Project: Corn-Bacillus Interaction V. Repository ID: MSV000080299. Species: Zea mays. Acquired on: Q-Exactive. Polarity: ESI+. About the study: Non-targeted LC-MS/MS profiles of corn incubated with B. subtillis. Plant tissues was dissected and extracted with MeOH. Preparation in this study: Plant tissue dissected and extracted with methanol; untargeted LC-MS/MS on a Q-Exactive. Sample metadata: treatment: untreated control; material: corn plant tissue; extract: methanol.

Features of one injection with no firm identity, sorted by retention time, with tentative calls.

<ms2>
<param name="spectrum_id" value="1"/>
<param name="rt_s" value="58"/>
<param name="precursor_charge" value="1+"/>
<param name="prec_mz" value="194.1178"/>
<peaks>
<pt mz="107.0491" intensity="0.03" ann="C7H7O+ (loss of C4H9NO)"/>
<pt mz="110.0601" intensity="0.05" ann="C6H8NO+ (loss of C5H8O)"/>
<pt mz="113.9639" intensity="0.03"/>
<pt mz="135.0441" intensity="0.51" ann="C8H7O2+ (loss of C3H9N)"/>
<pt mz="136.0477" intensity="0.05"/>
<pt mz="138.0550" intensity="0.03" ann="C7H8NO2+ (loss of C4H8)"/>
<pt mz="145.0286" intensity="0.03"/>
<pt mz="150.0550" intensity="0.08" ann="C8H8NO2+ (loss of C3H8)"/>
<pt mz="166.0500" intensity="0.27"/>
<pt mz="167.0534" intensity="0.03"/>
<pt mz="172.9526" intensity="0.03"/>
<pt mz="177.0546" intensity="0.06"/>
<pt mz="178.0497" intensity="0.13"/>
<pt mz="194.1176" intensity="1.00" ann="C11H16NO2+ precursor"/>
</peaks>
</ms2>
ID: Likely formula C11H15NO2 ([M+H]+, ion C11H16NO2+). Estimated probability 0.71.

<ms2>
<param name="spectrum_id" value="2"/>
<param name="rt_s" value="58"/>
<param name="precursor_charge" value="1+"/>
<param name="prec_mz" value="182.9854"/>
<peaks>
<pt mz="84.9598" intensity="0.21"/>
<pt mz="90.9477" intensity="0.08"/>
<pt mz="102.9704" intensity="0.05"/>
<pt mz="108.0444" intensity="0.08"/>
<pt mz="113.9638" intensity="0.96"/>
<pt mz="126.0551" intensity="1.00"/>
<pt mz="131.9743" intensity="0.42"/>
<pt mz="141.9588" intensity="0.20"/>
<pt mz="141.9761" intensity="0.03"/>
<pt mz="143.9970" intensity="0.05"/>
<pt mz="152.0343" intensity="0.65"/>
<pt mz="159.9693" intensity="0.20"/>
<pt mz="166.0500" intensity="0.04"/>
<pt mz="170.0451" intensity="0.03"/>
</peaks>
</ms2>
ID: Reads as iron adduct ion (FeC5H7N2O2+). Estimated probability 0.71.

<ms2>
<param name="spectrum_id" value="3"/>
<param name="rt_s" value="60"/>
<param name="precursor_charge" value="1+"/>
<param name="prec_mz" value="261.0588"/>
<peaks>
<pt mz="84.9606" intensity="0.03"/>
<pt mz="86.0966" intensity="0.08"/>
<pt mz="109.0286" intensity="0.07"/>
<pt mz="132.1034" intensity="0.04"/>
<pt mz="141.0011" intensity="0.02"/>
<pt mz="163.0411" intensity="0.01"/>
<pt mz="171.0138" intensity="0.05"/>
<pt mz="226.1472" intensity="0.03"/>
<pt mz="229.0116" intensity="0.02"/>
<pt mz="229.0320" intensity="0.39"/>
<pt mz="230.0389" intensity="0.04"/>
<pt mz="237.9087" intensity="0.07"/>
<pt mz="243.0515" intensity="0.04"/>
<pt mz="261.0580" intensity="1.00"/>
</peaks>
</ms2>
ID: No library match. No confident formula. Precursor loses CH4O to 229.0320. Low-mass fragments fit 109.0286 C6H5O2+.

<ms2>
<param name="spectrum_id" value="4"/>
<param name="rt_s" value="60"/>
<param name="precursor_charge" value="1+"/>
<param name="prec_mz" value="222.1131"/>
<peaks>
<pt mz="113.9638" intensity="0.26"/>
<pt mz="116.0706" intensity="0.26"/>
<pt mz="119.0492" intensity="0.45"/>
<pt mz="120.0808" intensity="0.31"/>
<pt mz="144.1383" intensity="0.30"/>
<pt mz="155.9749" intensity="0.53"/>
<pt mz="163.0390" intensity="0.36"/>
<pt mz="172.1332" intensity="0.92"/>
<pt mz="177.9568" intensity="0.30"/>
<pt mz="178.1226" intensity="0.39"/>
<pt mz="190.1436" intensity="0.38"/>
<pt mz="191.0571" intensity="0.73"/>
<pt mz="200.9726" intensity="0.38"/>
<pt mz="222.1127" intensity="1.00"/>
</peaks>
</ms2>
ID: Likely formula C12H15NO3 ([M+H]+, ion C12H16NO3+). Much of the strong signal is not assigned to this ion.

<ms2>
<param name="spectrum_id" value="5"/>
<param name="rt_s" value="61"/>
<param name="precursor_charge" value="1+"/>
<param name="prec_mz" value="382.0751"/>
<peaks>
<pt mz="85.0291" intensity="0.05" ann="C4H5O2+"/>
<pt mz="113.0216" intensity="0.05" ann="C3H6NaO3+"/>
<pt mz="125.0214" intensity="0.05" ann="C4H6NaO3+"/>
<pt mz="147.0452" intensity="0.05" ann="C9H7O2+"/>
<pt mz="163.0388" intensity="0.33" ann="C9H7O3+"/>
<pt mz="185.0422" intensity="1.00" ann="C6H10NaO5+"/>
<pt mz="186.0486" intensity="0.05"/>
<pt mz="202.0126" intensity="0.10"/>
<pt mz="203.0528" intensity="0.26" ann="C6H12NaO6+"/>
<pt mz="231.0484" intensity="0.31" ann="C7H12NaO7+"/>
<pt mz="336.0333" intensity="0.07" ann="C12H11NNaO9+ (loss of C2H6O)"/>
<pt mz="363.1029" intensity="0.05"/>
<pt mz="365.0765" intensity="0.06"/>
<pt mz="382.0746" intensity="0.94" ann="C14H17NNaO10+ precursor"/>
</peaks>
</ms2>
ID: Likely formula C14H17NO10 ([M+Na]+, ion C14H17NNaO10+). Another ion of the same compound would help confirm this. Estimated probability 0.76.

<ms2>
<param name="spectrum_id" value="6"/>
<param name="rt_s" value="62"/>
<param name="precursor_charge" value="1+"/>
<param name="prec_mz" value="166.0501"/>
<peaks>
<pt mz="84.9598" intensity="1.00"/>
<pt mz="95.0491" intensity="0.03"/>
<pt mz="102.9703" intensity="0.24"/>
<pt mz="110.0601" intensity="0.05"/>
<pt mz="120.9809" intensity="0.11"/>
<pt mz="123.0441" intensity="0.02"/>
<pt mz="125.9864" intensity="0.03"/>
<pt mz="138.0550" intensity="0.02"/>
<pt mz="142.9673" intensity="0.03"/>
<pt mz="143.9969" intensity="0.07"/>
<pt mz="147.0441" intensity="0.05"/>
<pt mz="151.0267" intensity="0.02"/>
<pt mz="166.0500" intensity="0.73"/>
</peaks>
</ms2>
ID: Reads as calcium adduct ion (CaC2H12N3O3+). Estimated probability 0.59.

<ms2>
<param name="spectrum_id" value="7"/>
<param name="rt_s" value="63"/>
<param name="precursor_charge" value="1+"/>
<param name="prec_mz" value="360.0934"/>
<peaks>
<pt mz="85.0286" intensity="0.07" ann="C4H5O2+"/>
<pt mz="96.0443" intensity="0.06" ann="C5H6NO+"/>
<pt mz="97.0292" intensity="0.03"/>
<pt mz="124.0407" intensity="0.04"/>
<pt mz="127.0389" intensity="0.05" ann="C6H7O3+"/>
<pt mz="145.0510" intensity="0.04"/>
<pt mz="147.0457" intensity="0.03"/>
<pt mz="152.0343" intensity="0.26" ann="C7H6NO3+"/>
<pt mz="163.0392" intensity="0.15" ann="C9H7O3+"/>
<pt mz="180.0291" intensity="1.00" ann="C8H6NO4+"/>
<pt mz="181.0328" intensity="0.10"/>
<pt mz="198.0395" intensity="0.10" ann="C8H8NO5+"/>
</peaks>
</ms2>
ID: Tentatively TRIBOA-glucoside, O=C1C(OC2OC(CO)C(O)C(O)C2O)Oc2cc(O)ccc2N1O or a related isomer (C14H17NO10, [M+H]+). Estimated probability 0.52.
Chance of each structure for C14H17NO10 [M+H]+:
- 0.52 TRIBOA-glucoside, O=C1C(OC2OC(CO)C(O)C(O)C2O)Oc2cc(O)ccc2N1O
- 0.48 other

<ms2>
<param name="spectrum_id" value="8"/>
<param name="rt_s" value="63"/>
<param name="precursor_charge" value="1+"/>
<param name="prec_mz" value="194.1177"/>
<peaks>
<pt mz="89.0599" intensity="0.02"/>
<pt mz="107.0491" intensity="0.05" ann="C7H7O+ (loss of C4H9NO)"/>
<pt mz="113.9636" intensity="0.03"/>
<pt mz="132.0446" intensity="0.02" ann="C8H6NO+ (loss of C3H10O)"/>
<pt mz="135.0441" intensity="0.52" ann="C8H7O2+ (loss of C3H9N)"/>
<pt mz="136.0476" intensity="0.05"/>
<pt mz="140.0705" intensity="0.02"/>
<pt mz="141.9702" intensity="0.02"/>
<pt mz="150.0551" intensity="0.08" ann="C8H8NO2+ (loss of C3H8)"/>
<pt mz="166.0500" intensity="0.04"/>
<pt mz="170.9726" intensity="0.03"/>
<pt mz="172.9528" intensity="0.03"/>
<pt mz="178.0499" intensity="0.11"/>
<pt mz="194.1176" intensity="1.00" ann="C11H16NO2+ precursor"/>
</peaks>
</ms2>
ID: Likely formula C11H15NO2 ([M+H]+, ion C11H16NO2+). Estimated probability 0.72.
